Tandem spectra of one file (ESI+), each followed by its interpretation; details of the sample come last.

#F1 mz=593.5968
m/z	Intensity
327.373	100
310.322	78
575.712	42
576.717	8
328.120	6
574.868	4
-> Ion formula probably C38H77N2O2+. RT 3738 s.
Peak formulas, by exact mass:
- 327.373 C21H47N2+

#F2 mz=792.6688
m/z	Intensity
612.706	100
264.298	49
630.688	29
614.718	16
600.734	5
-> Ion formula C48H90NO7+; adduct and structure open. This scan alone may not settle the call. Much of the strong signal is not assigned to this ion. RT 3657 s.

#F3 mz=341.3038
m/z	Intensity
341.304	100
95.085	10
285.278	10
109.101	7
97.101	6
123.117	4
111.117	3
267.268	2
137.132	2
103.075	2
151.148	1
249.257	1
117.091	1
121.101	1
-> Probably MG 18:0, C21H42O4, as [M+H-H2O]+. RT 3687 s.
Peak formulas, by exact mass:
- 341.304 C21H41O3+ precursor
- 285.278 C18H37O2+ (loss of C3H4O)
- 267.268 C18H35O+ (loss of C3H6O2)
- 249.257 C18H33+ (loss of C3H8O3)
- 151.148 C11H19+
- 137.132 C10H17+
- 123.117 C9H15+
- 121.101 C9H13+
- 117.091 C6H13O2+
- 111.117 C8H15+
- 109.101 C8H13+
- 103.075 C5H11O2+
- 97.101 C7H13+
- 95.085 C7H11+

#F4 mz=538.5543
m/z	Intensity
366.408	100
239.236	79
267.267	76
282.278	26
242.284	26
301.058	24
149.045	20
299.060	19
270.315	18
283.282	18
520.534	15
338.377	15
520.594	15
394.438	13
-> Candidate ion formulas, none certain: C35H72NO2+ 0.47. RT 3684 s.

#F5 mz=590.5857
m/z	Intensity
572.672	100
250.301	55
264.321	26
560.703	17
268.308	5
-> Ion formula probably C39H76NO2+. Much of the strong signal is not assigned to this ion. RT 3749 s.

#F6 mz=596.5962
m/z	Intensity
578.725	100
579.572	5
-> Ion formula probably C38H78NO3+. Much of the strong signal is not assigned to this ion. RT 3729 s.

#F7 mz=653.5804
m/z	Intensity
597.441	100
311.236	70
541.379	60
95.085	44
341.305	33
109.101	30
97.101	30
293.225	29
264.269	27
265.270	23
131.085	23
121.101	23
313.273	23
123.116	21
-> Fragments with one fitting formula: 131.085 C10H11+, 123.116 C9H15+, 121.101 C9H13+, 109.101 C8H13+, 97.101 C7H13+, 95.085 C7H11+. RT 3660 s.

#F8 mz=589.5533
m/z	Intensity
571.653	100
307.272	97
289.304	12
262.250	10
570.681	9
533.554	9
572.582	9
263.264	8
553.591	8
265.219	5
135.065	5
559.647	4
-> Ion formula C39H73O3+; adduct and structure open. This scan alone may not settle the call. Much of the strong signal is not assigned to this ion. RT 3638 s.

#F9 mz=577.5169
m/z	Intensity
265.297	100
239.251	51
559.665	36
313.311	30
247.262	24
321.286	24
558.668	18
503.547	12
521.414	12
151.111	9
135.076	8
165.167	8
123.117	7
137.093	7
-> Ion formula C37H69O4+; adduct and structure open. This scan alone may not settle the call. Much of the strong signal is not assigned to this ion. RT 3647 s.

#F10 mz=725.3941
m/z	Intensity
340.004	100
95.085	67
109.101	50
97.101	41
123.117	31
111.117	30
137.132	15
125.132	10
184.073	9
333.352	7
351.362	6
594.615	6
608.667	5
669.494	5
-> Fragments with one fitting formula: 137.132 C10H17+, 125.132 C9H17+, 123.117 C9H15+, 111.117 C8H15+, 109.101 C8H13+, 97.101 C7H13+, 95.085 C7H11+. RT 3692 s.

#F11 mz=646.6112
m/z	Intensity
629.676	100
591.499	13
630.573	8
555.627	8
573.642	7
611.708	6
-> Ion formula probably C42H80NO3+. This scan alone may not settle the call. Much of the strong signal is not assigned to this ion. RT 3707 s.

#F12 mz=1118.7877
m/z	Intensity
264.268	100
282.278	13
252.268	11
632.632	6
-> [M+H-H2O]+ of C60H113NO18; a weak lead is CCCCCCCCCCCCCC=CC(O)C(COC1OC(CO)C(OC2OC(CO)C(OC3OC(CO)C(O)C(O)C3O)C(O)C2O)C(O)C1O)NC(=O)CCCCCCCCCCCCCCCCCCCCCCC or something close to it. RT 3678 s.
Chance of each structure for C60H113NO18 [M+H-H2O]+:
- 15% CCCCCCCCCCCCCC=CC(O)C(COC1OC(CO)C(OC2OC(CO)C(OC3OC(CO)C(O)C(O)C3O)C(O)C2O)C(O)C1O)NC(=O)CCCCCCCCCCCCCCCCCCCCCCC
- 7% CCCCCCCCCCCCCC=CC(O)C(COC1OC(CO)C(O)C(OC2OC(CO)C(O)C(O)C2O)C1OC1OC(CO)C(O)C(O)C1O)NC(=O)CCCCCCCCCCCCCCCCCCCCCCC
- 6% CCCCCCCCCCCCCC=CC(O)C(COC1OC(COC2OC(CO)C(OC3OC(CO)C(O)C(O)C3O)C(O)C2O)C(O)C(O)C1O)NC(=O)CCCCCCCCCCCCCCCCCCCCCCC
- 6% iGb3Cer d18:1/24:0, CCCCCCCCCCCCCC=CC(O)C(COC1OC(CO)C(OC2OC(CO)C(O)C(OC3OC(CO)C(O)C(O)C3O)C2O)C(O)C1O)NC(=O)CCCCCCCCCCCCCCCCCCCCCCC
- 66% none of these
Peak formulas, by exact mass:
- 632.632 C42H82NO2+
- 282.278 C18H36NO+
- 264.268 C18H34N+
- 252.268 C17H34N+

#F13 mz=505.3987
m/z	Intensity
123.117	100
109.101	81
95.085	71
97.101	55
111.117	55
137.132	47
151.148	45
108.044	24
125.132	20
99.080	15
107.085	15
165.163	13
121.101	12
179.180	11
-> Candidate ion formulas, none certain: C30H53N2O4+ 0.59. The first would be C30H52N2O4 as [M+H]+. Under C30H53N2O4+: assigned ions: 165.163 C12H21+, 151.148 C11H19+, 137.132 C10H17+, 125.132 C9H17+, 123.117 C9H15+, 121.101 C9H13+, 111.117 C8H15+, 109.101 C8H13+, 108.044 C6H6NO+, 107.085 C8H11+, 99.080 C6H11O+, 97.101 C7H13+, 95.085 C7H11+. RT 3690 s.

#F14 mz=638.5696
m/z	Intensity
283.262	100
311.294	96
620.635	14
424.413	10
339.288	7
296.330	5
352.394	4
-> Ion formula probably C39H76NO5+. This scan alone may not settle the call. RT 3667 s.
Peak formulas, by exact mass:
- 424.413 C27H54NO2+
- 352.394 C24H50N+
- 339.288 C21H39O3+
- 311.294 C20H39O2+
- 296.330 C20H42N+
- 283.262 C18H35O2+

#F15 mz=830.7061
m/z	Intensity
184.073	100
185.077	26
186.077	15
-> Ion formula probably C47H97N3O6P+. This ion alone may not settle the call. RT 3730 s.
Peak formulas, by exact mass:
- 184.073 C5H15NO4P+

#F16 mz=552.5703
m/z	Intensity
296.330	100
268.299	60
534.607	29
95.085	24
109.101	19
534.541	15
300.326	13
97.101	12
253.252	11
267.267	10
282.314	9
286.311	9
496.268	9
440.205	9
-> C36H74NO2+; most likely C36H73NO2 as [M+H]+. No structure assigned. RT 3730 s.
Chance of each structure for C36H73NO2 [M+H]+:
- 6% N-(1-hydroxyoctadecan-2-yl)octadecanamide, CCCCCCCCCCCCCCCCCC(=O)NC(CO)CCCCCCCCCCCCCCCC
- 5% N-hydroxy-N-octadecyloctadecanamide, CCCCCCCCCCCCCCCCCCN(O)C(=O)CCCCCCCCCCCCCCCCC
- 89% none of these
Peak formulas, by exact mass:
- 300.326 C19H42NO+
- 296.330 C20H42N+
- 286.311 C18H40NO+
- 282.314 C19H40N+
- 268.299 C18H38N+
- 267.267 C18H35O+
- 253.252 C17H33O+
- 109.101 C8H13+
- 97.101 C7H13+
- 95.085 C7H11+

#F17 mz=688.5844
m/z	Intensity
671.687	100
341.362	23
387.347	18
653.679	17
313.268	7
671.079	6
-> Ion formula probably C43H78NO5+. Much of the strong signal is not assigned to this ion. RT 3696 s.

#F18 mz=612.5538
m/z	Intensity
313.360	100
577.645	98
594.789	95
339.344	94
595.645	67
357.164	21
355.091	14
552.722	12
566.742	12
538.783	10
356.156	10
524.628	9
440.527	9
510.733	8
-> Ion formula probably C37H74NO5+. Much of the strong signal is not assigned to this ion. RT 3647 s.

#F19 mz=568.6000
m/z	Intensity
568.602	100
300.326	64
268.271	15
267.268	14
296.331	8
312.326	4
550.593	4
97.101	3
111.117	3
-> Candidate ion formulas, none certain: C37H78NO2+ 0.87. The first would be C37H77NO2 as [M+H]+. Under C37H78NO2+: main product ions: 550.593 C37H76NO+, 312.326 C20H42NO+, 300.326 C19H42NO+, 296.331 C20H42N+, 267.268 C18H35O+, 111.117 C8H15+, 97.101 C7H13+. RT 3652 s.

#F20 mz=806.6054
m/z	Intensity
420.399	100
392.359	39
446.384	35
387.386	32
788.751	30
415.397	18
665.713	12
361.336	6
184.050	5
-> Ion formula probably C47H85NO7P+. This scan alone may not settle the call. RT 3689 s.

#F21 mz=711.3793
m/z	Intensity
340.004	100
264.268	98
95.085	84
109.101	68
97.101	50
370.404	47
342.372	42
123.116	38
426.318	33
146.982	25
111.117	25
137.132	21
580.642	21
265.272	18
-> Fragments with one fitting formula: 137.132 C10H17+, 123.116 C9H15+, 111.117 C8H15+, 109.101 C8H13+, 97.101 C7H13+, 95.085 C7H11+. RT 3639 s.

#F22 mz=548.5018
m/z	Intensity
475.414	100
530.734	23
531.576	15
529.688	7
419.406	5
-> Ion formula probably C35H66NO3+. This scan alone may not settle the call. RT 3702 s.
Peak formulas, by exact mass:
- 475.414 C31H55O3+ (loss of C4H11N)

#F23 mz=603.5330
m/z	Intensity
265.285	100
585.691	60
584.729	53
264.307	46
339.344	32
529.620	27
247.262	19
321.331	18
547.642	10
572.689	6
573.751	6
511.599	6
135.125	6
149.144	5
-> Ion formula C39H71O4+; adduct and structure open. This scan alone may not settle the call. Much of the strong signal is not assigned to this ion. RT 3674 s.

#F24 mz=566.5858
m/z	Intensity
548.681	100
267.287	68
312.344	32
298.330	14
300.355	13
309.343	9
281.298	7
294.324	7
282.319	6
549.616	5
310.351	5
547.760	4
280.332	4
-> Ion formula C37H76NO2+; adduct and structure open. This scan alone may not settle the call. Much of the strong signal is not assigned to this ion. RT 3739 s.

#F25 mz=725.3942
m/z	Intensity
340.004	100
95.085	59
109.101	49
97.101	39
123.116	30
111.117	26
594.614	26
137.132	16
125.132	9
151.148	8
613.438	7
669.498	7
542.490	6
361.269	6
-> Fragments with one fitting formula: 151.148 C11H19+, 137.132 C10H17+, 125.132 C9H17+, 123.116 C9H15+, 111.117 C8H15+, 109.101 C8H13+, 97.101 C7H13+, 95.085 C7H11+. RT 3751 s.

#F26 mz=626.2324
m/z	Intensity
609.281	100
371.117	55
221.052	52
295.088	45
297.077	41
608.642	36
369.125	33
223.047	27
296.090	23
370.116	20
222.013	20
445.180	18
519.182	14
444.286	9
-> Likely siloxane background ion. This scan alone may not settle the call. RT 3666 s.

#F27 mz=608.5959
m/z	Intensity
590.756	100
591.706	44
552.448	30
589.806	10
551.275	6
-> Ion formula probably C39H78NO3+. This scan alone may not settle the call. RT 3754 s.

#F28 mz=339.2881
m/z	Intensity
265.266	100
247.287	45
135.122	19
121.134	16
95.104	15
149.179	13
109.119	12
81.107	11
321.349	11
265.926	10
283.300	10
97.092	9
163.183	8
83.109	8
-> Ion formula probably C21H39O3+. Much of the strong signal is not assigned to this ion. RT 3657 s.

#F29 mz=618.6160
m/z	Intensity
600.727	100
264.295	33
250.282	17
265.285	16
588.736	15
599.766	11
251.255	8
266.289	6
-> Ion formula probably C41H80NO2+. This scan alone may not settle the call. Much of the strong signal is not assigned to this ion. RT 3744 s.

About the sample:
Species: Homo sapiens
MS platform: LTQ Orbitrap Velos
Material: primary lung fibroblasts
Time: 48 h
Treatment: mock infection (control)
Method: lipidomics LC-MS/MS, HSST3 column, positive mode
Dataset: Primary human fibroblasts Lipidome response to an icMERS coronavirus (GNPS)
